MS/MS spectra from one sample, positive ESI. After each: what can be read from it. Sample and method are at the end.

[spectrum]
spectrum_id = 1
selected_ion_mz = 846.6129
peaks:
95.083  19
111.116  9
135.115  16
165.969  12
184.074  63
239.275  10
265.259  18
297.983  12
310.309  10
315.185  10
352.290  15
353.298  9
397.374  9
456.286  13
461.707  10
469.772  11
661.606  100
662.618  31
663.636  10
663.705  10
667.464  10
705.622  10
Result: Tentative composition C46H89NO10P+. RT 12.1 min.
Fragment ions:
- m/z 662.618 C39H85NO4P+
- m/z 310.309 C20H40NO+
- m/z 239.275 C17H35+
- m/z 111.116 C8H15+

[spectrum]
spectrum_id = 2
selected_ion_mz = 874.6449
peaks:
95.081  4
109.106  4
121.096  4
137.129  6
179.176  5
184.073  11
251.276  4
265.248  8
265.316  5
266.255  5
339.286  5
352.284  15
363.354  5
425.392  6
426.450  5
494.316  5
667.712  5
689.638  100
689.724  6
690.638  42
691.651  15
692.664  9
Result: Likely the lipid PS 42:1 (C48H92NO10P, [M+H]+). RT 12.2 min.
Fragment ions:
- m/z 352.284 C21H38NO3+
- m/z 339.286 C21H39O3+
- m/z 184.073 C5H15NO4P+

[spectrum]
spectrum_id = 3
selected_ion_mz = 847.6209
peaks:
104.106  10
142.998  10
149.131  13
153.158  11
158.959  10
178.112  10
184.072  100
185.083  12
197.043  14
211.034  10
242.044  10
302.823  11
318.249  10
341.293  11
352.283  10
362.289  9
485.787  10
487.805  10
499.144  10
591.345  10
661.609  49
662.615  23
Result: A weak lead: PS 40:1, C46H88NO10P, [M+H]+. The selected precursor is its M+1 isotope peak. RT 10.5 min.

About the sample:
Acquired on: maXis
Sample: run type: blank; method: organic extract, maXis
Study: Human dataset
Repository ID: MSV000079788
